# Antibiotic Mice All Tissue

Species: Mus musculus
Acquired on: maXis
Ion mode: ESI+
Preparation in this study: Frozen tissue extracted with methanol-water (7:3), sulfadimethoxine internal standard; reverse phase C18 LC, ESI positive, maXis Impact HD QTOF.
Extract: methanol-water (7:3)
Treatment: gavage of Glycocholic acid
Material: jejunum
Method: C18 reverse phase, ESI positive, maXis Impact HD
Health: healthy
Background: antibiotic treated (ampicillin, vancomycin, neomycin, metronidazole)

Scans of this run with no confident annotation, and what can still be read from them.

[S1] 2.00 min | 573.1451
97.028|34 = C5H5O2+
112.052|9
136.060|100
137.061|7
175.018|6
191.010|6
226.082|7
227.069|6
348.067|25
462.106|14
Call: [M+H]+ of C19H25N8O11P; a weak lead is Nc1ccn(C2OC(CO)C(O)C2OP(=O)(O)OCC2OC(n3cnc4c(N)ncnc43)C(O)C2O)c(=O)n1 or something close to it. (p = 0.52).
Possible structures for C19H25N8O11P [M+H]+ (probability): Nc1ccn(C2OC(COP(=O)(O)OC3C(CO)OC(n4cnc5c(N)ncnc54)C3O)C(O)C2O)c(=O)n1: 30% | Nc1ccn(C2OC(CO)C(O)C2OP(=O)(O)OCC2OC(n3cnc4c(N)ncnc43)C(O)C2O)c(=O)n1: 14% | CpA, Nc1ccn(C2OC(CO)C(OP(=O)(O)OCC3OC(n4cnc5c(N)ncnc54)C(O)C3O)C2O)c(=O)n1: 12% | Nc1ccn(C2OC(COP(=O)(O)OC3C(O)C(CO)OC3n3cnc4c(N)ncnc43)C(O)C2O)c(=O)n1: 7% | not listed: 37%

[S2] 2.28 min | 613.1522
97.029|27 = C5H5O2+
136.062|100 = C5H6N5+
152.056|26
153.061|9
181.047|6
268.094|7
309.035|7
348.072|37
349.073|10
462.110|11
Call: Ion C20H26N10O11P+, likely [M+H]+ of C20H25N10O11P; structure open. (p = 0.92).
Possible structures for C20H25N10O11P [M+H]+ (probability): Nc1nc2c(ncn2C2OC(CO)C(OP(=O)(O)OCC3OC(n4cnc5c(N)ncnc54)C(O)C3O)C2O)c(=O)[nH]1: 14% | Nc1nc2c(ncn2C2OC(CO)C(O)C2OP(=O)(O)OCC2OC(n3cnc4c(N)ncnc43)C(O)C2O)c(=O)[nH]1: 10% | Nc1nc2c(ncn2C2OC(COP(=O)(O)OC3C(CO)OC(n4cnc5c(N)ncnc54)C3O)C(O)C2O)c(=O)[nH]1: 8% | not listed: 68%

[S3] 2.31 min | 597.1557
136.062|100 = C5H6N5+
137.071|4
188.070|6
250.091|12
268.101|20
284.136|4
309.032|4
330.060|11
348.071|12
462.103|12
Call: [M+H]+ of C20H25N10O10P; a weak lead is Nc1ncnc2c1ncn2C1OC(COP(=O)(O)OC2C(CO)OC(n3cnc4c(N)ncnc43)C2O)C(O)C1O or something close to it. (p = 0.51).
Possible structures for C20H25N10O10P [M+H]+ (probability): Nc1ncnc2c1ncn2C1OC(COP(=O)(O)OC2C(CO)OC(n3cnc4c(N)ncnc43)C2O)C(O)C1O: 36% | Nc1ncnc2c1ncn2C1OC(COP(=O)(O)OC2C(O)C(CO)OC2n2cnc3c(N)ncnc32)C(O)C1O: 17% | Nc1ncnc2c1ncn2C1OC(COP(=O)(O)OCC2OC(n3cnc4c(N)ncnc43)C(O)C2O)C(O)C1O: 7% | not listed: 40%
